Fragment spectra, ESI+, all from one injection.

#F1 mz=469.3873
	(433.3663 415) (C28H49O3+ (loss of 2 H2O))
	(415.3559 1000) (C28H47O2+ (loss of 3 H2O))
	(397.3455 173) (C28H45O+ (loss of H8O4))
	(291.2307 498)
	(149.1321 151) (C11H17+)
	(135.1163 193) (C10H15+)
	(133.1007 167) (C10H13+)
	(121.1008 190) (C9H13+)
	(109.1009 215) (C8H13+)
	(97.1009 243) (C7H13+)
	(95.0853 316) (C7H11+)
	(85.0283 544) (C4H5O2+)
	(83.0854 261) (C6H11+)
	(81.0698 289) (C6H9+)
Result: Tentative composition C28H53O5+. This scan alone may not settle the call. Eluted at 401 s.

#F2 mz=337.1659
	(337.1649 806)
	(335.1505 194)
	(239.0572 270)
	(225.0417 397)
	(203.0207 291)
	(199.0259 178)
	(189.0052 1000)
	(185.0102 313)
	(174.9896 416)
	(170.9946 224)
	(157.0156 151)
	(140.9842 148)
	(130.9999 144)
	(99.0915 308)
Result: Likely metal adduct ion. Eluted at 385 s.

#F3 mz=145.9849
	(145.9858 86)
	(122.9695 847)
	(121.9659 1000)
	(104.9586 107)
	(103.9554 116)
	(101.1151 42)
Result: Likely inorganic or metal-containing ion. Eluted at 416 s.

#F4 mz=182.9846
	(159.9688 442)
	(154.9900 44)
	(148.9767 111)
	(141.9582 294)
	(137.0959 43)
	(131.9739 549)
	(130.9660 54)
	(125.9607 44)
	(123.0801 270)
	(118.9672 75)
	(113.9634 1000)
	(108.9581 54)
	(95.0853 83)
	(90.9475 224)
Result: Likely iron adduct ion: FeC5H7N2O2+. This scan alone may not settle the call. Eluted at 408 s.

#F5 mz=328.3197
	(328.3199 1000) (C20H42NO2+ (precursor))
	(311.2931 713) (C20H39O2+ (loss of NH3))
	(310.3091 247) (C20H40NO+ (loss of H2O))
	(123.1165 46) (C9H15+)
	(111.1164 32) (C8H15+)
	(109.1009 87) (C8H13+)
	(97.1010 81) (C7H13+)
	(95.0853 170) (C7H11+)
	(85.1011 133) (C6H13+)
	(83.0855 91) (C6H11+)
	(81.0698 100) (C6H9+)
Result: [M+H]+ of C20H41NO2; probably NAE 18:0, CCCCCCCCCCCCCCCCCC(=O)NCCO or a near isomer. Likely class: Organonitrogen compounds. Eluted at 390 s.
Chance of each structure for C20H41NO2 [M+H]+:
  NAE 18:0, CCCCCCCCCCCCCCCCCC(=O)NCCO: 0.82
  something else: 0.18

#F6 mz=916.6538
	(309.2777 1000) (C20H37O2+)
	(133.0856 138) (C6H13O3+)
	(89.0596 214) (C4H9O2+)
Result: [M+NH4]+ of C46H90O16; probably CCCCCCCCC=CCCCCCCCC(=O)OCCOCCOCCOCCOCCOCCOCCOCCOCCOCCOCCOCCOCCOCCO or a near isomer. Eluted at 396 s.
Chance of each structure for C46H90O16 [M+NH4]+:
  CCCCCCCCC=CCCCCCCCC(=O)OCCOCCOCCOCCOCCOCCOCCOCCOCCOCCOCCOCCOCCOCCO: 0.75
  something else: 0.25

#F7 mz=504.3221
	(487.2958 305) (C29H44O4P+ (loss of NH3))
	(431.2332 463) (C25H36O4P+ (loss of C4H11N))
	(375.1711 1000) (C21H28O4P+)
	(319.1083 422) (C17H20O4P+)
	(263.0459 185) (C13H12O4P+)
Result: Tentatively CC(C)(C)c1cc2c(c(C(C)(C)C)c1)OP(=O)(O)Oc1c(cc(C(C)(C)C)cc1C(C)(C)C)C2 (C29H43O4P, [M+NH4]+). Eluted at 400 s.
Chance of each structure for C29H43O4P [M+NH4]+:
  CC(C)(C)c1cc2c(c(C(C)(C)C)c1)OP(=O)(O)Oc1c(cc(C(C)(C)C)cc1C(C)(C)C)C2: 0.63
  something else: 0.37

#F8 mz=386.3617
	(351.3253 793) (C23H43O2+ (loss of H2O + NH3))
	(333.3136 428) (C23H41O+ (loss of 2 H2O + NH3))
	(309.3135 507) (C21H41O+ (loss of C2H7NO2))
	(279.2673 526)
	(261.2573 587)
	(169.1220 1000) (C10H17O2+)
	(123.1165 405) (C9H15+)
	(113.0593 670) (C6H9O2+)
	(111.1164 545) (C8H15+)
	(111.0802 389) (C7H11O+)
	(109.1009 856) (C8H13+)
	(97.1010 609) (C7H13+)
	(95.0853 680) (C7H11+)
	(83.0855 370) (C6H11+)
Result: Ion C23H48NO3+, likely [M+NH4]+ of C23H44O3; structure open. Eluted at 424 s.

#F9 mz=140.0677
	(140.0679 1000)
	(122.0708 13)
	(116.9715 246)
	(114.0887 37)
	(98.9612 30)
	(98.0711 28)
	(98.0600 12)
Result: Likely inorganic or metal-containing ion. Eluted at 418 s.

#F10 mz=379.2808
	(379.2817 1000) (C23H39O4+ (precursor))
	(361.3082 106)
	(338.1675 38)
	(323.1849 45)
	(219.1740 354) (C15H23O+)
	(189.0060 26)
	(137.0958 35) (C9H13O+)
	(135.1168 27) (C10H15+)
	(123.1166 82) (C9H15+)
	(121.1012 23) (C9H13+)
	(109.1012 32) (C8H13+)
	(95.0854 89) (C7H11+)
	(83.0855 25) (C6H11+)
	(81.0700 45) (C6H9+)
Result: Tentative composition C23H39O4+. Eluted at 387 s.

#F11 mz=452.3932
	(239.1483 951) (C10H23O6+)
	(195.1219 67) (C8H19O5+)
	(177.1117 130)
	(151.0962 72) (C6H15O4+)
	(133.0855 766)
	(89.0595 1000)
Result: [M+NH4]+ of C24H50O6; probably CCCCCCCCCCCCCCOCCOCCOCCOCCOCCO or a near isomer. Eluted at 382 s.
Chance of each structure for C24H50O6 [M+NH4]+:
  CCCCCCCCCCCCCCOCCOCCOCCOCCOCCO: 0.75
  something else: 0.25

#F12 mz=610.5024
	(295.2260 452) (C18H31O3+)
	(277.2152 1000) (C18H29O2+)
	(161.1319 192) (C12H17+)
	(151.1115 192) (C10H15O+)
	(135.1165 152) (C10H15+)
	(121.1008 185) (C9H13+)
	(119.0851 158) (C9H11+)
	(109.1008 267) (C8H13+)
	(107.0851 169) (C8H11+)
	(97.1009 155) (C7H13+)
	(95.0853 312) (C7H11+)
	(93.0697 164) (C7H9+)
	(83.0854 138) (C6H11+)
	(81.0698 311) (C6H9+)
Result: Ion C36H68NO6+, likely [M+NH4]+ of C36H64O6; structure open. Eluted at 423 s.

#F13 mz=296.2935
	(296.2936 1000) (C19H38NO+ (precursor))
	(149.1318 54) (C11H17+)
	(142.1221 78) (C8H16NO+)
	(135.1163 56) (C10H15+)
	(128.1065 135) (C7H14NO+)
	(114.0913 98) (C6H12NO+)
	(111.1167 58) (C8H15+)
	(109.1006 86) (C8H13+)
	(100.0752 92) (C5H10NO+)
	(97.1009 95) (C7H13+)
	(95.0853 90) (C7H11+)
	(85.1011 78) (C6H13+)
	(83.0854 132) (C6H11+)
	(81.0699 59) (C6H9+)
Result: Composition C19H38NO+; not identified further. Eluted at 393 s.

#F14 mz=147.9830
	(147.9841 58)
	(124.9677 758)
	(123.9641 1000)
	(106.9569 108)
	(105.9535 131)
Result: Likely inorganic or metal-containing ion. Eluted at 423 s.

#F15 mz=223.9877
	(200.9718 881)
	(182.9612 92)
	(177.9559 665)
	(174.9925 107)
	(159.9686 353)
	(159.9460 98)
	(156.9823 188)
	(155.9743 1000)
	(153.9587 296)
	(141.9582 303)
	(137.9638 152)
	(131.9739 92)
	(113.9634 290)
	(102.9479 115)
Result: Likely inorganic or metal-containing ion. Eluted at 408 s.

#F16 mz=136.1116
	(136.1116 256) (C9H14N+ (precursor))
	(91.0540 1000) (C7H7+ (loss of C2H7N))
Result: Composition C9H14N+; not identified further. This scan alone may not settle the call. Eluted at 423 s.

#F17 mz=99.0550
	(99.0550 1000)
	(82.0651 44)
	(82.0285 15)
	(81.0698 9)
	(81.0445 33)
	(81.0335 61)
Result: Ion C4H7N2O+, likely [M+H]+ of C4H6N2O; structure open. Eluted at 392 s.

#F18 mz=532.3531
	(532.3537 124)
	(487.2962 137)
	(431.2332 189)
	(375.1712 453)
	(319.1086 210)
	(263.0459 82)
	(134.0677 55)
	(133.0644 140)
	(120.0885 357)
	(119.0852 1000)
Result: Mass differences fit C2H7N to 487.2962. By mass alone: 119.0852 C9H11+. Formula: undetermined. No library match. Eluted at 390 s.

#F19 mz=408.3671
	(195.1222 1000) (C8H19O5+)
	(177.1118 74)
	(167.0910 260) (C6H15O5+)
	(151.0963 64) (C6H15O4+)
	(149.0805 60) (C6H13O4+)
	(133.0855 439)
	(131.0697 53) (C6H11O3+)
	(119.0703 51) (C5H11O3+)
	(107.0699 82) (C4H11O3+)
	(89.0596 755)
	(75.0441 110) (C3H7O2+)
Result: [M+NH4]+ of C22H46O5; a weak lead is 2-[2-[2-(2-tetradecoxyethoxy)ethoxy]ethoxy]ethanol, CCCCCCCCCCCCCCOCCOCCOCCOCCO or something close to it. This scan alone may not settle the call. Eluted at 384 s.
Chance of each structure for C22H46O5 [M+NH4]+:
  2-[2-[2-(2-tetradecoxyethoxy)ethoxy]ethoxy]ethanol, CCCCCCCCCCCCCCOCCOCCOCCOCCO: 0.59
  something else: 0.41

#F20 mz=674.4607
	(545.3104 70) (C31H45O8+)
	(527.2991 365)
	(489.2475 185) (C27H37O8+)
	(471.2366 342)
	(433.1846 245) (C23H29O8+)
	(415.1742 412)
	(323.1844 906) (C18H27O5+)
	(267.1219 1000) (C14H19O5+)
	(219.1739 116) (C15H23O+ from *Cc1cc(C(C)(C)C)c(O)c(C(C)(C)C)c1)
	(163.1114 253) (C11H15O+)
	(149.0594 100) (C9H9O2+)
	(107.0488 117) (C7H7O+ hydroxybenzyl)
	(101.0596 50) (C5H9O2+)
	(83.0491 103) (C5H7O+)
Result: Likely CC(C)(C)c1cc(CCC(=O)OCC(CO)(CO)COC(=O)CCc2cc(C(C)(C)C)c(O)c(C(C)(C)C)c2)cc(C(C)(C)C)c1O (C39H60O8, [M+NH4]+). Likely class: Benzene and substituted derivatives. Eluted at 388 s.
Chance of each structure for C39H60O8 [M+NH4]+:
  CC(C)(C)c1cc(CCC(=O)OCC(CO)(CO)COC(=O)CCc2cc(C(C)(C)C)c(O)c(C(C)(C)C)c2)cc(C(C)(C)C)c1O: 0.77
  something else: 0.23

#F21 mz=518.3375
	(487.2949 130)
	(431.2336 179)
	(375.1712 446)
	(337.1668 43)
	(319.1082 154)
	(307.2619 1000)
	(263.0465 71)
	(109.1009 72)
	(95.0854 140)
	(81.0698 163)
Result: Mass differences fit CH5N to 487.2949. By mass alone: 109.1009 C8H13+, 95.0854 C7H11+, 81.0698 C6H9+. Ranked ion formulas (unconfirmed): C30H49NO4P+ (92% of fragment height). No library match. Eluted at 383 s.

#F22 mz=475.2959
	(419.2335 169) (C24H36O4P+ (loss of C4H8))
	(363.1712 1000) (C20H28O4P+)
	(307.1081 665) (C16H20O4P+)
	(251.0460 762) (C12H12O4P+)
Result: Tentatively bis(2,4-ditert-butylphenyl) hydrogen phosphate, CC(C)(C)c1ccc(OP(=O)(O)Oc2ccc(C(C)(C)C)cc2C(C)(C)C)c(C(C)(C)C)c1 (C28H43O4P, [M+H]+). Likely class: Organic phosphoric acids and derivatives. Eluted at 380 s.
Chance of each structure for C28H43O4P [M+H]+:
  bis(2,4-ditert-butylphenyl) hydrogen phosphate, CC(C)(C)c1ccc(OP(=O)(O)Oc2ccc(C(C)(C)C)cc2C(C)(C)C)c(C(C)(C)C)c1: 0.51
  something else: 0.49

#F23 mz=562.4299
	(307.2620 1000) (C20H35O2+)
	(119.0853 188) (C9H11+)
	(109.1011 69) (C8H13+)
	(95.0854 155) (C7H11+)
	(89.0596 86)
	(81.0699 135) (C6H9+)
Result: [M+NH4]+ of C30H56O8; a weak lead is CCCCCC=CCC=CCCCCCCCC(=O)OCCOCCOCCOCCOCCOCCO or something close to it. Eluted at 385 s.
Chance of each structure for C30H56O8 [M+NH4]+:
  CCCCCC=CCC=CCCCCCCCC(=O)OCCOCCOCCOCCOCCOCCO: 0.64
  something else: 0.36

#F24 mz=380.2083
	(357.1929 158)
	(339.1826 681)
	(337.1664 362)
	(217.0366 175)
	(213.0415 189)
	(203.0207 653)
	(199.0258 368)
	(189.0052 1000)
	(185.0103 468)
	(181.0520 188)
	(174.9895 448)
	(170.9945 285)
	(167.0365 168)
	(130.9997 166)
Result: Likely metal adduct ion. This scan alone may not settle the call. Eluted at 408 s.

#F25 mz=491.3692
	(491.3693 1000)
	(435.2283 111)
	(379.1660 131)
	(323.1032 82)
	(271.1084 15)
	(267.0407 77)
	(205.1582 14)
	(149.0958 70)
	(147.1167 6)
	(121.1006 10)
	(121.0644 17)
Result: Tentative composition C28H52NaO5+. This scan alone may not settle the call. Eluted at 400 s.

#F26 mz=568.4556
	(568.4561 550) (C33H62NO6+ (precursor))
	(368.3516 993) (C23H46NO2+)
	(328.1659 427)
	(311.2933 500) (C20H39O2+)
	(286.1190 98)
	(225.1481 408) (C13H21O3+)
	(181.1219 1000) (C11H17O2+)
	(123.1165 296) (C9H15+)
	(102.0911 277) (C5H12NO+)
	(84.0806 62) (C5H10N+)
	(81.0698 122) (C6H9+)
Result: Tentative composition C33H62NO6+. Eluted at 393 s.

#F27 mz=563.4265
	(563.4273 1000) (C32H60NaO6+ (precursor))
	(339.2499 907) (C18H36NaO4+)
	(283.1870 605) (C14H28NaO4+)
Result: Tentative composition C32H60NaO6+. Eluted at 413 s.

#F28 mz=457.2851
	(457.2849 135) (C28H42O3P+ (precursor))
	(401.2231 1000) (C24H34O3P+ (loss of C4H8))
	(345.1607 347) (C20H26O3P+)
	(289.0980 115) (C16H18O3P+)
Result: Ion C28H42O3P+, likely [M+H]+ of C28H41O3P; structure open. Eluted at 420 s.
Chance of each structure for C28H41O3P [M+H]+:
  CC(C)(C)c1cc(C(C)(C)C)c2op(O)oc3c(C(C)(C)C)cc(C(C)(C)C)cc3c2c1: 0.27
  something else: 0.73

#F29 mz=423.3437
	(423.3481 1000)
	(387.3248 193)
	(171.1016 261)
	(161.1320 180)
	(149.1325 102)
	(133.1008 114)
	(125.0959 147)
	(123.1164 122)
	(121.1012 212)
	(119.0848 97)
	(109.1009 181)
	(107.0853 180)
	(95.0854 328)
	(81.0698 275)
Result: Ranked ion formulas (unconfirmed): C26H47O4+ (97% of fragment height). Assuming C26H47O4+: main product ions: 387.3248 C26H43O2+, 171.1016 C9H15O3+, 161.1320 C12H17+, 149.1325 C11H17+, 133.1008 C10H13+, 125.0959 C8H13O+, 123.1164 C9H15+, 121.1012 C9H13+, 119.0848 C9H11+, 109.1009 C8H13+, 107.0853 C8H11+, 95.0854 C7H11+, 81.0698 C6H9+. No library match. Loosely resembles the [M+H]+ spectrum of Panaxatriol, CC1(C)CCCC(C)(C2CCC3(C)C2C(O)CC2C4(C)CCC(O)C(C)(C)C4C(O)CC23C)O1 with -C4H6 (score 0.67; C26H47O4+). Eluted at 387 s.

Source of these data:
Source: Homo sapiens
MS platform: Q Exactive
Sample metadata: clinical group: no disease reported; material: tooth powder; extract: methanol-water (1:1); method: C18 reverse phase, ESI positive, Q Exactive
Data set: phase2 1000 teeth
